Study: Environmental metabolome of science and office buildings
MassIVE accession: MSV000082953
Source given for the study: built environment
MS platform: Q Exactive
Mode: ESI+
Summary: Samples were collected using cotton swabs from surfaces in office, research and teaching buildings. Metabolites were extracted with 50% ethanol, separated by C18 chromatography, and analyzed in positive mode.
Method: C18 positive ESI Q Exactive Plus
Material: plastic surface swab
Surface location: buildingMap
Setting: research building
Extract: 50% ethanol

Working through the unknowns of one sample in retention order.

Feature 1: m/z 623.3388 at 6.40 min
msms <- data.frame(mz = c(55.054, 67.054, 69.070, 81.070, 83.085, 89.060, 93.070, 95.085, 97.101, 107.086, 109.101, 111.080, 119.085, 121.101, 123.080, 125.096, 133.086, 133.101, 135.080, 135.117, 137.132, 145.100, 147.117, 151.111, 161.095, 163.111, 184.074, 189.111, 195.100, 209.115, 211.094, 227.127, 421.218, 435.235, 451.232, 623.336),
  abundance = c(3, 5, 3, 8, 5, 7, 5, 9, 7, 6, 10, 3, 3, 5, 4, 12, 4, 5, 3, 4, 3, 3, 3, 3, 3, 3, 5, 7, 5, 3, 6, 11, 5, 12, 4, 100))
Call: Fragments with one fitting formula: 147.117 C11H15+, 137.132 C10H17+, 135.117 C10H15+, 133.101 C10H13+, 133.086 C6H13O3+, 125.096 C8H13O+, 123.080 C8H11O+, 121.101 C9H13+, 119.085 C9H11+, 111.080 C7H11O+, 109.101 C8H13+, 107.086 C8H11+, 97.101 C7H13+, 95.085 C7H11+, 93.070 C7H9+, 89.060 C4H9O2+, 83.085 C6H11+, 81.070 C6H9+, 69.070 C5H9+, 67.054 C5H7+, 55.054 C4H7+. Possible markers: 133.086 (polyethylene glycol unit), 89.060 (polyethylene glycol unit).

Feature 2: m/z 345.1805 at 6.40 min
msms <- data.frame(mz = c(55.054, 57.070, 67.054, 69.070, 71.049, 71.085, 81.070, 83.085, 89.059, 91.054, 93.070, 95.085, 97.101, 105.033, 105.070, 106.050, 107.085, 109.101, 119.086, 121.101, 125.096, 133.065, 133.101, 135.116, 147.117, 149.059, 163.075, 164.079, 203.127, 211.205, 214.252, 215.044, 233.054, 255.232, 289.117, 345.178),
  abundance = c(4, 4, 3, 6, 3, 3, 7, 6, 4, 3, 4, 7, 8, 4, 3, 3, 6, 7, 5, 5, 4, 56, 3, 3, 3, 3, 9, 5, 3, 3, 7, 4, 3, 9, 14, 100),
  ion = c("C4H7+", "C4H9+", "C5H7+", "C5H9+", "C4H7O+", "C5H11+", "C6H9+", "C6H11+", "C4H9O2+", "C7H7+", "C7H9+", "C7H11+", "C7H13+", "C7H5O+", "C8H9+", NA, "C8H11+", "C8H13+", "C9H11+", "C9H13+", "C8H13O+", "C9H9O+", "C10H13+", "C10H15+", "C11H15+", "C9H9O2+", "C10H11O2+", NA, NA, "C14H27O+", NA, "C7H13NaO4P+", NA, NA, "C11H23NaO5P+ (C4H8 lost)", "C15H31NaO5P+ (precursor)"))
Call: Tentatively butyl 3-dibutoxyphosphorylpropanoate, CCCCOC(=O)CCP(=O)(OCCCC)OCCCC (C15H31O5P, [M+Na]+). Likely class: Organic phosphonic acids and derivatives. Another ion of the same compound would help confirm this.

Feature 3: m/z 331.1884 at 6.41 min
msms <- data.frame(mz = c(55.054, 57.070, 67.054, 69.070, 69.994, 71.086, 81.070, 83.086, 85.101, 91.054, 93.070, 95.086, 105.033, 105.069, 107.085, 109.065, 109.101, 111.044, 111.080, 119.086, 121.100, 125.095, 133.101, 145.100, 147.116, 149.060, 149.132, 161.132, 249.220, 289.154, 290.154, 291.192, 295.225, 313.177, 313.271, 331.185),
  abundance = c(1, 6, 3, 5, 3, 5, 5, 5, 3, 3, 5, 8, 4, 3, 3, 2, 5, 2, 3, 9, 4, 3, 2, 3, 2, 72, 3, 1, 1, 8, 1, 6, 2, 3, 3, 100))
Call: Fragments with one fitting formula: 119.086 C9H11+, 109.101 C8H13+, 95.086 C7H11+, 93.070 C7H9+, 83.086 C6H11+, 81.070 C6H9+, 71.086 C5H11+, 69.070 C5H9+, 57.070 C4H9+.

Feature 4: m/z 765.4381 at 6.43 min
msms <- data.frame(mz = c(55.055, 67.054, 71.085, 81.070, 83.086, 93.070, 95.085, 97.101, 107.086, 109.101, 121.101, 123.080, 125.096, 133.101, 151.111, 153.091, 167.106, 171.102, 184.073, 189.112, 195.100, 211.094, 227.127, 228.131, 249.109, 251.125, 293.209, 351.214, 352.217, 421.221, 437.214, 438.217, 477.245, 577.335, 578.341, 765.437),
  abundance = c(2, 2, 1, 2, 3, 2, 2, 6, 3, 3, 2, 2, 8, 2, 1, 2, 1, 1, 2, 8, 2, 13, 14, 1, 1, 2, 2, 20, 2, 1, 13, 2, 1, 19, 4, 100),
  ion = c("C4H7+", "C5H7+", "C5H11+", "C6H9+", "C6H11+", "C7H9+", "C7H11+", "C7H13+", "C8H11+", "C8H13+", "C9H13+", "C8H11O+", "C8H13O+", "C10H13+", "C10H15O+", "C9H13O2+", "C10H15O2+", "C9H15O3+", NA, "C9H17O4+", "C9H16NaO3+", "C9H16NaO4+", "C12H19O4+", NA, "C12H18NaO4+", "C12H20NaO4+", "C16H30NaO3+", "C18H32NaO5+", NA, "C23H33O7+", "C21H34NaO8+", NA, "C24H38NaO8+", NA, NA, "C39H66NaO13+ (precursor)"))
Call: Ion C39H66NaO13+, likely [M+Na]+ of C39H66O13; structure open.

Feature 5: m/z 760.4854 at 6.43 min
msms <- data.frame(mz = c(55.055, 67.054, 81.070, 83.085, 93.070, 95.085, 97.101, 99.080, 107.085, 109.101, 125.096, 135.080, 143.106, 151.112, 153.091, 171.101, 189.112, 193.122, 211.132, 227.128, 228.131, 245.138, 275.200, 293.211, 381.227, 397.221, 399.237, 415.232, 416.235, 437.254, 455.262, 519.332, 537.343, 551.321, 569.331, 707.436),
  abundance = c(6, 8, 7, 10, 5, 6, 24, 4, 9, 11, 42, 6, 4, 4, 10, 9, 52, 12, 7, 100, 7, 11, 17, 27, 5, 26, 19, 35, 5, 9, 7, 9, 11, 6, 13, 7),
  ion = c("C4H7+", "C5H7+", "C6H9+", "C6H11+", "C7H9+", "C7H11+", "C7H13+", "C6H11O+", "C8H11+", "C8H13+", "C8H13O+", "C9H11O+", "C8H15O2+", "C10H15O+", "C9H13O2+", "C9H15O3+", "C9H17O4+", "C12H17O2+", "C12H19O3+", "C12H19O4+", NA, "C12H21O5+", "C18H27O2+", "C18H29O3+", "C21H33O6+", "C21H33O7+", "C21H35O7+", "C21H35O8+", NA, "C24H37O7+", "C24H39O8+", NA, "C30H49O8+", NA, "C30H49O10+", "C39H63O11+ (2 H2O + NH3 lost)"))
Call: Ion C39H70NO13+, likely [M+NH4]+ of C39H66O13; structure open.

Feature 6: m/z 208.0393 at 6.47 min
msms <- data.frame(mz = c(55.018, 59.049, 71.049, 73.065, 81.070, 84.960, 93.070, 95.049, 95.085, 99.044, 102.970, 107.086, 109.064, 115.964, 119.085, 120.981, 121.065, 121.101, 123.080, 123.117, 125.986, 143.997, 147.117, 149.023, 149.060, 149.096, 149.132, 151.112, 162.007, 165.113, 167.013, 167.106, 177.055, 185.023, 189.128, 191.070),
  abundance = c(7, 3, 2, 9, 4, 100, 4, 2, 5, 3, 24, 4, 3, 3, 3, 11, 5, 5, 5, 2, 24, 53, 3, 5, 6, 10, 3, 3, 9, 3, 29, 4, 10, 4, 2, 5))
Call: Probably not a sample metabolite as such: calcium adduct ion, CaC7H10N3O2+.

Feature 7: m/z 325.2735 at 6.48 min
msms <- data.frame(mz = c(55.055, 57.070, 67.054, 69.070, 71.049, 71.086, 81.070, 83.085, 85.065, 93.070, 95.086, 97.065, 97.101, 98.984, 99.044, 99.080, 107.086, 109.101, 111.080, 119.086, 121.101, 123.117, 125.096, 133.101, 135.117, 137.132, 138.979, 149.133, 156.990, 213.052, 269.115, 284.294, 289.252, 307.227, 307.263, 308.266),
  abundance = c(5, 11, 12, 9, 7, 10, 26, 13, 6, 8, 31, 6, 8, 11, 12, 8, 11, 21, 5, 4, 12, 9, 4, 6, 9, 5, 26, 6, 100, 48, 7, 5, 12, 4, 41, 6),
  ion = c("C4H7+", "C4H9+", "C5H7+", "C5H9+", "C4H7O+", "C5H11+", "C6H9+", "C6H11+", "C5H9O+", "C7H9+", "C7H11+", "C6H9O+", "C7H13+", NA, "C5H7O2+", "C6H11O+", "C8H11+", "C8H13+", "C7H11O+", "C9H11+", "C9H13+", "C9H15+", "C8H13O+", "C10H13+", "C10H15+", "C10H17+", NA, "C11H17+", NA, NA, NA, NA, "C20H33O+ (2 H2O lost)", NA, "C20H35O2+ (H2O lost)", NA))
Call: Ion C20H37O3+, likely [M+H]+ of C20H36O3; structure open.

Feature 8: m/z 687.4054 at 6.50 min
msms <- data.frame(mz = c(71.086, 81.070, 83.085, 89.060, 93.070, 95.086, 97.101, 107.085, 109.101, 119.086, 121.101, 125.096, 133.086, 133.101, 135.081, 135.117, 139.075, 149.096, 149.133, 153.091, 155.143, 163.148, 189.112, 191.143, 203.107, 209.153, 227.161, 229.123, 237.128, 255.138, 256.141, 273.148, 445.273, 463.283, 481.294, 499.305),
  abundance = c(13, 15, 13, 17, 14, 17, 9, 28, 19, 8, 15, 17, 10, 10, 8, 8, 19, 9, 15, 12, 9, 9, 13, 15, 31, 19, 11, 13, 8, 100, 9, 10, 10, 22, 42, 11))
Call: Fragments with one fitting formula: 163.148 C12H19+, 155.143 C10H19O+, 149.133 C11H17+, 149.096 C10H13O+, 135.117 C10H15+, 135.081 C9H11O+, 133.101 C10H13+, 133.086 C6H13O3+, 125.096 C8H13O+, 121.101 C9H13+, 119.086 C9H11+, 109.101 C8H13+, 107.085 C8H11+, 97.101 C7H13+, 95.086 C7H11+, 93.070 C7H9+, 89.060 C4H9O2+, 83.085 C6H11+, 81.070 C6H9+, 71.086 C5H11+. Possible markers: 89.060 (polyethylene glycol unit).

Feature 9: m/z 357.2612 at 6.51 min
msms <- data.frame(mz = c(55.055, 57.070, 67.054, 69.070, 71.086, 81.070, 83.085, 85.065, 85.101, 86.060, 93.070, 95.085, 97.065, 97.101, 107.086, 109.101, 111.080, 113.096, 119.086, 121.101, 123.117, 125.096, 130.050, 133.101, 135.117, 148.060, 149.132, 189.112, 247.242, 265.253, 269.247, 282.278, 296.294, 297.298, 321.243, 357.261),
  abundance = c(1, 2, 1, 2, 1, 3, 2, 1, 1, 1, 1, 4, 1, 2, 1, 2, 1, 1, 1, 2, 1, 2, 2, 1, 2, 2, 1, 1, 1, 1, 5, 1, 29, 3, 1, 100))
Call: Tentative composition C18H38NaO5+.

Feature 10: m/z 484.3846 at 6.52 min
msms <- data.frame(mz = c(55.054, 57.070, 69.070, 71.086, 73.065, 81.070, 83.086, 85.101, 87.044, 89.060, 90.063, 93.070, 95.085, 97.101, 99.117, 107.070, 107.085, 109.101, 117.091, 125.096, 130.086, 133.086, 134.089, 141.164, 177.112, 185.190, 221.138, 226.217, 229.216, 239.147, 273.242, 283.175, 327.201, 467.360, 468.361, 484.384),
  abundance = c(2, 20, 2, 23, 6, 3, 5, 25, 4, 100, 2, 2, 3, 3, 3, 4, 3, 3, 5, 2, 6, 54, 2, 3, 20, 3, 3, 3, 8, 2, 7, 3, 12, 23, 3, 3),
  ion = c(NA, "C4H9+", NA, "C5H11+", "C4H9O+", NA, "C6H11+", "C6H13+", NA, "C4H9O2+", NA, NA, NA, NA, NA, NA, NA, NA, "C6H13O2+", NA, NA, "C6H13O3+", NA, NA, "C8H17O4+", NA, NA, NA, "C14H29O2+", NA, NA, NA, "C14H31O8+", NA, NA, "C24H54NO8+ (precursor)"))
Call: Tentatively CCCCCCCCCCOCCOCCOCCOCCOCCOCCOCCO or a related isomer (C24H50O8, [M+NH4]+). Likely class: Organooxygen compounds.
Structure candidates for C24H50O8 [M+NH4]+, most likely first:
  0.67 CCCCCCCCCCOCCOCCOCCOCCOCCOCCOCCO
  0.33 none of these

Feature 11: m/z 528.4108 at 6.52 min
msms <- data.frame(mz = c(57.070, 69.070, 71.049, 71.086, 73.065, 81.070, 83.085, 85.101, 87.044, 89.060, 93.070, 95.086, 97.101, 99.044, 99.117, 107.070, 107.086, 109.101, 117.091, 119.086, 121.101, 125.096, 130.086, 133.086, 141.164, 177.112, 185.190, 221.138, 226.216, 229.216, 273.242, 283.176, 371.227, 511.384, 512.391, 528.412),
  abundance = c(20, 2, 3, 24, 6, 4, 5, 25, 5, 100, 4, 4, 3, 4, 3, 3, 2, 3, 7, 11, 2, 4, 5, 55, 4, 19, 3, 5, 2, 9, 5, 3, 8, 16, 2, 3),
  ion = c("C4H9+", NA, NA, "C5H11+", "C4H9O+", NA, "C6H11+", "C6H13+", "C4H7O2+", "C4H9O2+", NA, NA, NA, "C5H7O2+", NA, NA, NA, NA, "C6H13O2+", "C9H11+", NA, "C8H13O+", NA, "C6H13O3+", NA, "C8H17O4+", NA, "C10H21O5+", NA, "C14H29O2+", "C16H33O3+", NA, "C16H35O9+", "C26H55O9+ (NH3 lost)", NA, "C26H58NO9+ (precursor)"))
Call: Tentatively CCCCCCCCCCOCCOCCOCCOCCOCCOCCOCCOCCO or a related isomer (C26H54O9, [M+NH4]+). Likely class: Organooxygen compounds.
Structure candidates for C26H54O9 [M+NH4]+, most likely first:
  0.70 CCCCCCCCCCOCCOCCOCCOCCOCCOCCOCCOCCO
  0.30 none of these

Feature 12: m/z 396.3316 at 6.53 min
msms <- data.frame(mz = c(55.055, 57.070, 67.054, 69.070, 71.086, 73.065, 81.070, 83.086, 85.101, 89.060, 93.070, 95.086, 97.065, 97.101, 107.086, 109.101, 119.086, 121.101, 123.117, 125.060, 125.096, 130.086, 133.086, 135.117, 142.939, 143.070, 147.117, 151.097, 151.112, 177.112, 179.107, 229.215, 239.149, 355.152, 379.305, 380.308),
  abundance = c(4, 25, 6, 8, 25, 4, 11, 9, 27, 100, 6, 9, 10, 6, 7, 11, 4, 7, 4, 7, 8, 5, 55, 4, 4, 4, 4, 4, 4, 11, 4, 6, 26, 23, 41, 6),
  ion = c(NA, "C4H9+", "C5H7+", "C5H9+", "C5H11+", NA, "C6H9+", "C6H11+", "C6H13+", "C4H9O2+", "C7H9+", "C7H11+", "C6H9O+", "C7H13+", "C8H11+", "C8H13+", NA, "C9H13+", NA, "C7H9O2+", "C8H13O+", NA, "C6H13O3+", NA, NA, "C7H11O3+", NA, NA, NA, "C8H17O4+", "C11H15O2+", NA, "C10H23O6+", NA, "C20H43O6+ (NH3 lost)", NA))
Call: Tentatively 2-[2-[2-[2-(2-decoxyethoxy)ethoxy]ethoxy]ethoxy]ethanol, CCCCCCCCCCOCCOCCOCCOCCOCCO or a related isomer (C20H42O6, [M+NH4]+). Likely class: Organooxygen compounds.
Structure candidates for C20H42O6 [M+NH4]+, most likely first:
  0.42 2-[2-[2-[2-(2-decoxyethoxy)ethoxy]ethoxy]ethoxy]ethanol, CCCCCCCCCCOCCOCCOCCOCCOCCO
  0.03 CCCCCCC(C)CCOCCOCCOCCOCCOCCO
  0.55 none of these

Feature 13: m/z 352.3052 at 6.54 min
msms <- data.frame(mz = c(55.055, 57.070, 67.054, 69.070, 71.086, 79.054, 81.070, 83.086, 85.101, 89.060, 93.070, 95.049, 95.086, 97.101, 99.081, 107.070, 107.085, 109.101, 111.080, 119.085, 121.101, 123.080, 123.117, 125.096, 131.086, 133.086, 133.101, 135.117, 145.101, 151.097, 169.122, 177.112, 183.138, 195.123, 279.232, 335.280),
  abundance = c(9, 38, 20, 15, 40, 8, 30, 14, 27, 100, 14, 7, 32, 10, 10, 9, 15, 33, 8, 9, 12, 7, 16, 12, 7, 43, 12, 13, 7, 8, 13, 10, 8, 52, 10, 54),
  ion = c("C4H7+", "C4H9+", "C5H7+", "C5H9+", "C5H11+", "C6H7+", "C6H9+", "C6H11+", "C6H13+", NA, "C7H9+", "C6H7O+", "C7H11+", "C7H13+", "C6H11O+", "C4H11O3+", "C8H11+", "C8H13+", "C7H11O+", "C9H11+", "C9H13+", "C8H11O+", "C9H15+", "C8H13O+", "C10H11+", NA, "C10H13+", "C10H15+", "C11H13+", "C6H15O4+", "C10H17O2+", NA, "C11H19O2+", "C8H19O5+", NA, "C18H39O5+ (NH3 lost)"))
Call: Tentative composition C18H42NO5+.
Structure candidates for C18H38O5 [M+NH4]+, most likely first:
  0.14 2-[2-[2-(2-decoxyethoxy)ethoxy]ethoxy]ethanol, CCCCCCCCCCOCCOCCOCCOCCO
  0.86 none of these

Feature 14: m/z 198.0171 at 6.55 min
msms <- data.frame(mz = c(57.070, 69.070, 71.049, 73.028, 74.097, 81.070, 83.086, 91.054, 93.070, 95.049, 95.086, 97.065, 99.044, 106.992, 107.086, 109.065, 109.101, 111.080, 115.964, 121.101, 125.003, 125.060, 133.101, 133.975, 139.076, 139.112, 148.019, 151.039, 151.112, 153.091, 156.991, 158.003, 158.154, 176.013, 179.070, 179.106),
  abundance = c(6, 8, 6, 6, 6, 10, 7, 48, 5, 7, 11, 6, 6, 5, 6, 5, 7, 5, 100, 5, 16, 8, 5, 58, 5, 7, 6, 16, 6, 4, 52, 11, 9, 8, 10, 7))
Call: Fragments with one fitting formula: 73.028 C3H5O2+.

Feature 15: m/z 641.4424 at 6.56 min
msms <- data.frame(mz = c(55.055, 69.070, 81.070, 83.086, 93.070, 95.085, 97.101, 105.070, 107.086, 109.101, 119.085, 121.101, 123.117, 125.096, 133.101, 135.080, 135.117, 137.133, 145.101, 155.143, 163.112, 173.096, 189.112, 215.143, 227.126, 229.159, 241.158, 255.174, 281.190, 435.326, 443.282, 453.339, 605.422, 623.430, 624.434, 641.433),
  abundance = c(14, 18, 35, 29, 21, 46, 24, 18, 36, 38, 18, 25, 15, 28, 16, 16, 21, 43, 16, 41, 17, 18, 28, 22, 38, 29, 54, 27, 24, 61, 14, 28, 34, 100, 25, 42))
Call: Precursor loses H2O to 623.430, 2 H2O to 605.422. Fragments with one fitting formula: 163.112 C11H15O+, 155.143 C10H19O+, 145.101 C11H13+, 137.133 C10H17+, 135.117 C10H15+, 135.080 C9H11O+, 133.101 C10H13+, 125.096 C8H13O+, 123.117 C9H15+, 121.101 C9H13+, 119.085 C9H11+, 109.101 C8H13+, 107.086 C8H11+, 105.070 C8H9+, 97.101 C7H13+, 95.085 C7H11+, 93.070 C7H9+, 83.086 C6H11+, 81.070 C6H9+, 69.070 C5H9+, 55.055 C4H7+. Tentative formulas, best first: C40H57N4O3+ 0.10.
